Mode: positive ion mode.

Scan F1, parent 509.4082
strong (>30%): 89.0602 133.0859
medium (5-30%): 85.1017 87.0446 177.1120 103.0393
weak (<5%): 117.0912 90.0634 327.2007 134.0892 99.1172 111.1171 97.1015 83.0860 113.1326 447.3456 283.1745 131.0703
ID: Small ions: 103.0393 C4H7O3+, 89.0602 C4H9O2+, 87.0446 C4H7O2+, 85.1017 C6H13+. RT = 5.5 min

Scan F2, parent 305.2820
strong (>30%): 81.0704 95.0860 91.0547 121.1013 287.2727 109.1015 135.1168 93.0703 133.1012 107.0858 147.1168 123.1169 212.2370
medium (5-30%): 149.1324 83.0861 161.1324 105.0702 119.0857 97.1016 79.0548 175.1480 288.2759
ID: Tentative formulas, best first: C19H38NaO+ (90% of fragment height). Losses from the precursor: H2O to 287.2727. Small ions: 161.1324 C12H17+, 149.1324 C11H17+, 147.1168 C11H15+, 135.1168 C10H15+, 133.1012 C10H13+, 123.1169 C9H15+, 105.0702 C8H9+, 97.1016 C7H13+, 95.0860 C7H11+, 93.0703 C7H9+, 91.0547 C7H7+, 83.0861 C6H11+, 81.0704 C6H9+, 79.0548 C6H7+. RT = 5.6 min

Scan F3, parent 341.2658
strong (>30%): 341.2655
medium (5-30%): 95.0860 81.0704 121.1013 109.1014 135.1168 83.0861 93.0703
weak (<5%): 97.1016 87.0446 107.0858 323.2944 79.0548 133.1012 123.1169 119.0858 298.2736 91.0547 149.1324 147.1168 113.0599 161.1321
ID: [M+Na]+ of C18H38O4; a weak lead is Triethylene Glycol Monododecyl Ether, CCCCCCCCCCCCOCCOCCOCCO or something close to it. Class: Organooxygen compounds. Another ion of the same compound would help confirm this. (p = 0.53). RT = 5.6 min.
Peak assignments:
m/z 79.0548 C6H7+
m/z 81.0704 C6H9+
m/z 83.0861 C6H11+
m/z 87.0446 C4H7O2+
m/z 91.0547 C7H7+
m/z 93.0703 C7H9+
m/z 95.0860 C7H11+
m/z 97.1016 C7H13+
m/z 107.0858 C8H11+
m/z 109.1014 C8H13+
m/z 113.0599 C6H9O2+
m/z 119.0858 C9H11+
m/z 121.1013 C9H13+
m/z 123.1169 C9H15+
m/z 133.1012 C10H13+
m/z 135.1168 C10H15+
m/z 147.1168 C11H15+
m/z 149.1324 C11H17+
m/z 161.1321 C12H17+
m/z 341.2655 precursor

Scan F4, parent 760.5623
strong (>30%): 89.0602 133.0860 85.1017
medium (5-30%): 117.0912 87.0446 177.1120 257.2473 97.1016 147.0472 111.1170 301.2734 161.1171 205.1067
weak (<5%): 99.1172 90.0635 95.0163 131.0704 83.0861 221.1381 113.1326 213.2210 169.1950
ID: Small ions: 133.0860 C6H13O3+, 117.0912 C6H13O2+, 111.1170 C8H15+, 97.1016 C7H13+, 89.0602 C4H9O2+, 87.0446 C4H7O2+, 85.1017 C6H13+. RT = 5.6 min

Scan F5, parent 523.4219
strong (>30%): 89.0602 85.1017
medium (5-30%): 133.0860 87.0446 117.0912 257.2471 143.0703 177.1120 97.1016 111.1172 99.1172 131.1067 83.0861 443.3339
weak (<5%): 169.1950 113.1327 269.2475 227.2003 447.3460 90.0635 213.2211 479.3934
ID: [M+H]+ of C28H58O8; a weak lead is CCCCCCCCCCCCCCOCCOCCOCCOCCOCCOCCOCCO or something close to it. Class: Organooxygen compounds. (p = 0.51). RT = 5.7 min.
Ranked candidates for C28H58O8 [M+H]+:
CCCCCCCCCCCCCCOCCOCCOCCOCCOCCOCCOCCO 7%
CCCCCCCCCCCCOCC(C)OCC(C)OCCOCCOCCOCCOCCO 5%
other 88%
Peak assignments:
m/z 83.0861 C6H11+
m/z 85.1017 C6H13+
m/z 87.0446 C4H7O2+
m/z 97.1016 C7H13+
m/z 99.1172 C7H15+
m/z 111.1172 C8H15+
m/z 113.1327 C8H17+
m/z 117.0912 C6H13O2+
m/z 131.1067 C7H15O2+
m/z 143.0703 C7H11O3+
m/z 169.1950 C12H25+
m/z 227.2003 C14H27O2+
m/z 257.2471 C16H33O2+
m/z 269.2475 C17H33O2+

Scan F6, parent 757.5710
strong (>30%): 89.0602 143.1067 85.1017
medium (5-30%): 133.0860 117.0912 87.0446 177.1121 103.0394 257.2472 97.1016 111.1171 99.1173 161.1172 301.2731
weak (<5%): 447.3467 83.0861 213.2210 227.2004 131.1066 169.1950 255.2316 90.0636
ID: C39H81O13+; most likely C39H80O13 as [M+H]+. No structure assigned. Class: Organooxygen compounds. (p = 0.93). RT = 5.7 min.
Ranked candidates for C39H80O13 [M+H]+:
CCCCCCCCCCCCCCCOCCOCCOCCOCCOCCOCCOCCOCCOCCOCCOCCOCCO 18%
CCCCCCCCCCCCOCCOCCOCCOCCOCCOCCOCCOCCOCCOCCOCCOCCOC(C)C 6%
CCCCCCCCCCCCCOCC(C)OCC(C)OCCOCCOCCOCCOCCOCCOCCOCCOCCOCCO (in silico) 3%
other 73%
Peak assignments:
m/z 83.0861 C6H11+
m/z 85.1017 C6H13+
m/z 87.0446 C4H7O2+
m/z 89.0602 C4H9O2+
m/z 97.1016 C7H13+
m/z 99.1173 C7H15+
m/z 103.0394 C4H7O3+
m/z 111.1171 C8H15+
m/z 117.0912 C6H13O2+
m/z 133.0860 C6H13O3+
m/z 143.1067 C8H15O2+
m/z 161.1172 C8H17O3+
m/z 177.1121 C8H17O4+
m/z 213.2210 C14H29O+
m/z 257.2472 C16H33O2+
m/z 301.2731 C18H37O3+

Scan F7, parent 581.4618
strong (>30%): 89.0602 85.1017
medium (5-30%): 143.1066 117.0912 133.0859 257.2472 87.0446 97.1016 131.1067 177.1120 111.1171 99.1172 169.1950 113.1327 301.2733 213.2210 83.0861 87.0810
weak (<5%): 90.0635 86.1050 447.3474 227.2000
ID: C31H65O9+; most likely C31H64O9 as [M+H]+. No structure assigned. Class: Organooxygen compounds. (p = 0.76). RT = 5.8 min.
Ranked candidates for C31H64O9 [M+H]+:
CCCCCCCCCCCCOCCOCCOCCOCCOCCOCCOCCOCCOC(C)C 30%
other 70%
Peak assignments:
m/z 83.0861 C6H11+
m/z 85.1017 C6H13+
m/z 87.0446 C4H7O2+
m/z 87.0810 C5H11O+
m/z 97.1016 C7H13+
m/z 99.1172 C7H15+
m/z 111.1171 C8H15+
m/z 113.1327 C8H17+
m/z 117.0912 C6H13O2+
m/z 131.1067 C7H15O2+
m/z 143.1066 C8H15O2+
m/z 169.1950 C12H25+
m/z 213.2210 C14H29O+
m/z 257.2472 C16H33O2+
m/z 301.2733 C18H37O3+

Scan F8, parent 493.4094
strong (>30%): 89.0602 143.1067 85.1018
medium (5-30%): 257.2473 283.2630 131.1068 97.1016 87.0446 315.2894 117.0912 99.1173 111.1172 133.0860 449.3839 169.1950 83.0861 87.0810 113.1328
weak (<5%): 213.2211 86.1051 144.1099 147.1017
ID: Tentative composition C27H57O7+. Another ion of the same compound would help confirm this. (p = 0.72). RT = 5.8 min.
Peak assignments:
m/z 83.0861 C6H11+
m/z 85.1018 C6H13+
m/z 87.0446 C4H7O2+
m/z 87.0810 C5H11O+
m/z 97.1016 C7H13+
m/z 99.1173 C7H15+
m/z 111.1172 C8H15+
m/z 113.1328 C8H17+
m/z 117.0912 C6H13O2+
m/z 131.1068 C7H15O2+
m/z 143.1067 C8H15O2+
m/z 147.1017 C7H15O3+
m/z 169.1950 C12H25+
m/z 213.2211 C14H29O+
m/z 257.2473 C16H33O2+
m/z 315.2894 C19H39O3+
m/z 449.3839 C25H53O6+

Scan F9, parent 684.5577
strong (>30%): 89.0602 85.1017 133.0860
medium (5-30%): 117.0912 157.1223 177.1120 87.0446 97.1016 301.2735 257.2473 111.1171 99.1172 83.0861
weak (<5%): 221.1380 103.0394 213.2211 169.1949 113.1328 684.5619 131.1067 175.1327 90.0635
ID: C36H78NO10+; most likely C36H74O10 as [M+NH4]+. No structure assigned. (p = 0.73). RT = 5.8 min.
Ranked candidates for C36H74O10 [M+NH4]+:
CCCCCCCCCCCCCCCCCCOCCOCCOCCOCCOCCOCCOCCOCCOCCO 44%
other 56%
Peak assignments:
m/z 83.0861 C6H11+
m/z 85.1017 C6H13+
m/z 87.0446 C4H7O2+
m/z 97.1016 C7H13+
m/z 99.1172 C7H15+
m/z 103.0394 C4H7O3+
m/z 111.1171 C8H15+
m/z 113.1328 C8H17+
m/z 117.0912 C6H13O2+
m/z 131.1067 C7H15O2+
m/z 157.1223 C9H17O2+
m/z 169.1949 C12H25+
m/z 213.2211 C14H29O+
m/z 257.2473 C16H33O2+
m/z 301.2735 C18H37O3+
m/z 684.5619 precursor

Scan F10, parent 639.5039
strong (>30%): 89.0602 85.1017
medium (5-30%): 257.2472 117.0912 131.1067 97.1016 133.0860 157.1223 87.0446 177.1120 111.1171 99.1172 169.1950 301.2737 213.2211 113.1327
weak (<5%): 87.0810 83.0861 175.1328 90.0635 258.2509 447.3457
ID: [M+H]+ of C34H70O10; a weak lead is CCCCCCCCCCCCCCCCOCCOCCOCCOCCOCCOCCOCCOCCOCCO or something close to it. Class: Organooxygen compounds. (p = 0.51). RT = 5.8 min.
Peak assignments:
m/z 83.0861 C6H11+
m/z 85.1017 C6H13+
m/z 87.0446 C4H7O2+
m/z 87.0810 C5H11O+
m/z 97.1016 C7H13+
m/z 99.1172 C7H15+
m/z 111.1171 C8H15+
m/z 113.1327 C8H17+
m/z 117.0912 C6H13O2+
m/z 131.1067 C7H15O2+
m/z 157.1223 C9H17O2+
m/z 169.1950 C12H25+
m/z 175.1328 C9H19O3+
m/z 213.2211 C14H29O+
m/z 257.2472 C16H33O2+
m/z 301.2737 C18H37O3+

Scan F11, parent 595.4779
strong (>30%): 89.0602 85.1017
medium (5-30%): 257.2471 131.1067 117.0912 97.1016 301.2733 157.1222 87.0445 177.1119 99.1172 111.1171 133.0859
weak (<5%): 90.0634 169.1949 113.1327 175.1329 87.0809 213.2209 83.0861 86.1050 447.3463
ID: Tentative composition C32H67O9+. (p = 0.73). RT = 5.9 min.
Peak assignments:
m/z 85.1017 C6H13+
m/z 87.0445 C4H7O2+
m/z 97.1016 C7H13+
m/z 99.1172 C7H15+
m/z 111.1171 C8H15+
m/z 113.1327 C8H17+
m/z 117.0912 C6H13O2+
m/z 131.1067 C7H15O2+
m/z 157.1222 C9H17O2+
m/z 169.1949 C12H25+
m/z 257.2471 C16H33O2+
m/z 301.2733 C18H37O3+

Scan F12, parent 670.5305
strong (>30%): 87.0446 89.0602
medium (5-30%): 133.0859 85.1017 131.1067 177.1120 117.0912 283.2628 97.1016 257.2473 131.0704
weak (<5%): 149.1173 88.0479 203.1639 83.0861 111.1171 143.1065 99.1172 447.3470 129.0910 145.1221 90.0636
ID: Small ions: 131.1067 C7H15O2+, 131.0704 C6H11O3+, 117.0912 C6H13O2+, 97.1016 C7H13+, 89.0602 C4H9O2+, 87.0446 C4H7O2+, 85.1017 C6H13+. RT = 5.9 min

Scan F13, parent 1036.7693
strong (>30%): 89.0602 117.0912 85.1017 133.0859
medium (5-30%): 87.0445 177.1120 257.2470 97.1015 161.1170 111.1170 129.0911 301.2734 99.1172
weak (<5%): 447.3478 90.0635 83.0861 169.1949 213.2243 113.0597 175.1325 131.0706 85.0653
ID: C52H110NO18+; most likely C52H106O18 as [M+NH4]+. No structure assigned. (p = 0.82). RT = 5.9 min.
Ranked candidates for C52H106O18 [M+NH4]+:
CCCCCCCCCCCCCCCCCCOCCOCCOCCOCCOCCOCCOCCOCCOCCOCCOCCOCCOCCOCCOCCOCCOCCO 48%
other 52%
Peak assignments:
m/z 85.1017 C6H13+
m/z 87.0445 C4H7O2+
m/z 89.0602 C4H9O2+
m/z 97.1015 C7H13+
m/z 99.1172 C7H15+
m/z 111.1170 C8H15+
m/z 117.0912 C6H13O2+
m/z 129.0911 C7H13O2+
m/z 133.0859 C6H13O3+
m/z 161.1170 C8H17O3+
m/z 177.1120 C8H17O4+
m/z 257.2470 C16H33O2+
m/z 301.2734 C18H37O3+
m/z 447.3478 C28H47O4+

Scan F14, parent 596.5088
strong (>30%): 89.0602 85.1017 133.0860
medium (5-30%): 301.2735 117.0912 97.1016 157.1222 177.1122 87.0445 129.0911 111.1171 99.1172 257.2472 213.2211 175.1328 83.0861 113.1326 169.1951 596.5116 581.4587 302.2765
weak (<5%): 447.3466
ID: C32H70NO8+; most likely C32H66O8 as [M+NH4]+. No structure assigned. (p = 0.76). RT = 5.9 min.
Ranked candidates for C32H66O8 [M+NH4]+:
CCCCCCCCCCCCCCOCC(C)OCC(C)OCC(C)OCC(C)OCCOCCOCCO 27%
CCCCCCCCCCCCCOCC(C)OCC(C)OCC(C)OCC(C)OCC(C)OCCOCCO 9%
CCCCCCCCCCCCCCCOCC(C)OCC(C)OCC(C)OCCOCCOCCOCCO 6%
CCCCCCCCCCCCCCCCCCOCCOCCOCCOCCOCCOCCOCCO 3%
other 55%
Peak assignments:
m/z 83.0861 C6H11+
m/z 85.1017 C6H13+
m/z 87.0445 C4H7O2+
m/z 97.1016 C7H13+
m/z 99.1172 C7H15+
m/z 111.1171 C8H15+
m/z 113.1326 C8H17+
m/z 117.0912 C6H13O2+
m/z 129.0911 C7H13O2+
m/z 157.1222 C9H17O2+
m/z 169.1951 C12H25+
m/z 175.1328 C9H19O3+
m/z 213.2211 C14H29O+
m/z 257.2472 C16H33O2+
m/z 301.2735 C18H37O3+
m/z 596.5116 precursor

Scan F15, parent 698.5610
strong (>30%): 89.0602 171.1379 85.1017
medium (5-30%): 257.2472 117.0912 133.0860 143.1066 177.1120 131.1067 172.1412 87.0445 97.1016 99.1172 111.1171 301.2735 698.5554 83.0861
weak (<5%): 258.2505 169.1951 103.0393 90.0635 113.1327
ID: Small ions: 133.0860 C6H13O3+, 131.1067 C7H15O2+, 117.0912 C6H13O2+, 111.1171 C8H15+, 99.1172 C7H15+, 97.1016 C7H13+, 89.0602 C4H9O2+, 87.0445 C4H7O2+, 85.1017 C6H13+, 83.0861 C6H11+. RT = 5.9 min

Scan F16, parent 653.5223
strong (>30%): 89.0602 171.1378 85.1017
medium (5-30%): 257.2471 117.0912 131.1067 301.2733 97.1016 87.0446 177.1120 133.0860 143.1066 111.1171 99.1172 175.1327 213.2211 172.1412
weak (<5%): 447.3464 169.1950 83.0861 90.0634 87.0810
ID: Tentative composition C35H73O10+. Class: Organooxygen compounds. (p = 0.68). RT = 5.9 min.
Peak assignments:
m/z 83.0861 C6H11+
m/z 85.1017 C6H13+
m/z 87.0446 C4H7O2+
m/z 97.1016 C7H13+
m/z 99.1172 C7H15+
m/z 111.1171 C8H15+
m/z 117.0912 C6H13O2+
m/z 131.1067 C7H15O2+
m/z 143.1066 C8H15O2+
m/z 169.1950 C12H25+
m/z 171.1378 C10H19O2+
m/z 175.1327 C9H19O3+
m/z 213.2211 C14H29O+
m/z 257.2471 C16H33O2+
m/z 301.2733 C18H37O3+

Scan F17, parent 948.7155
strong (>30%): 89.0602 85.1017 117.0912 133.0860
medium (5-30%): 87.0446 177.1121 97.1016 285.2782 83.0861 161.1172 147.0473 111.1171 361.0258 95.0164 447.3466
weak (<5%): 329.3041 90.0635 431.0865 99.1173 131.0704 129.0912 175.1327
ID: C48H102NO16+; most likely C48H98O16 as [M+NH4]+. No structure assigned. (p = 0.86). RT = 6.0 min.
Ranked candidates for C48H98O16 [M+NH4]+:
CCCCCCCCCCCCCCCCCCOCCOCCOCCOCCOCCOCCOCCOCCOCCOCCOCCOCCOCCOCCOCCO 48%
other 52%
Peak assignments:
m/z 83.0861 C6H11+
m/z 85.1017 C6H13+
m/z 87.0446 C4H7O2+
m/z 89.0602 C4H9O2+
m/z 97.1016 C7H13+
m/z 111.1171 C8H15+
m/z 117.0912 C6H13O2+
m/z 133.0860 C6H13O3+
m/z 161.1172 C8H17O3+
m/z 177.1121 C8H17O4+
m/z 285.2782 C18H37O2+
m/z 329.3041 C20H41O3+
m/z 447.3466 C28H47O4+

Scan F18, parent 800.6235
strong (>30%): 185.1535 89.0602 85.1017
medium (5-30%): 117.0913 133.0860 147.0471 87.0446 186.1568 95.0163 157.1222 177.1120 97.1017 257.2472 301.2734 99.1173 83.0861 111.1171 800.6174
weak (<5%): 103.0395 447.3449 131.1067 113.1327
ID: Small ions: 133.0860 C6H13O3+, 117.0913 C6H13O2+, 111.1171 C8H15+, 99.1173 C7H15+, 97.1017 C7H13+, 89.0602 C4H9O2+, 87.0446 C4H7O2+, 85.1017 C6H13+, 83.0861 C6H11+. RT = 6.0 min

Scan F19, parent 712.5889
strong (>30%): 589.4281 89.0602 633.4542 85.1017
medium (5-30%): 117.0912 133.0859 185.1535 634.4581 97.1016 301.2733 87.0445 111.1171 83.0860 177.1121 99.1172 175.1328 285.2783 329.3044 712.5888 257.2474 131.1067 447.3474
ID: Small ions: 117.0912 C6H13O2+, 111.1171 C8H15+, 99.1172 C7H15+, 97.1016 C7H13+, 89.0602 C4H9O2+, 87.0445 C4H7O2+, 85.1017 C6H13+, 83.0860 C6H11+. RT = 6.1 min

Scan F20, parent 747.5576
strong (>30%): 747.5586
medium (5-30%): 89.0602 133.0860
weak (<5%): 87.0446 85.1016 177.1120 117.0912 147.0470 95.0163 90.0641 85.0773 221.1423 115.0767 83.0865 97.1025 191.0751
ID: C39H80NaO11+; most likely C39H80O11 as [M+Na]+. No structure assigned. Another ion of the same compound would help confirm this. (p = 0.81). RT = 6.2 min.
Peak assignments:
m/z 85.1016 C6H13+
m/z 87.0446 C4H7O2+
m/z 117.0912 C6H13O2+
m/z 747.5586 precursor

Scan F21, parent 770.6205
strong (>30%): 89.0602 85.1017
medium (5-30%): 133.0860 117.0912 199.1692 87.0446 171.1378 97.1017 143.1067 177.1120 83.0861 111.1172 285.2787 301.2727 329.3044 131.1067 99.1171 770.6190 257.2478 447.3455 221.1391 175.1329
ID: Small ions: 143.1067 C8H15O2+, 133.0860 C6H13O3+, 117.0912 C6H13O2+, 111.1172 C8H15+, 99.1171 C7H15+, 97.1017 C7H13+, 89.0602 C4H9O2+, 87.0446 C4H7O2+, 85.1017 C6H13+, 83.0861 C6H11+. RT = 6.2 min

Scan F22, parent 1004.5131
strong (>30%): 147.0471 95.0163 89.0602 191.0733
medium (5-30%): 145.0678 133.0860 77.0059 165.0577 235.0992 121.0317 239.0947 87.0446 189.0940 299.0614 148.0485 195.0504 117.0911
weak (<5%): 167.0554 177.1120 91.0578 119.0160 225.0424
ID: Small ions: 133.0860 C6H13O3+, 117.0911 C6H13O2+, 89.0602 C4H9O2+, 87.0446 C4H7O2+. RT = 6.2 min

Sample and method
Source given for the study: environmental samples
Acquired on: Q-Exactive
Preparation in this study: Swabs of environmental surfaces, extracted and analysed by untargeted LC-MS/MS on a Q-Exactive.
Material: environmental swab
Setting: human habitat
Title: MS Human Habitat Group 2
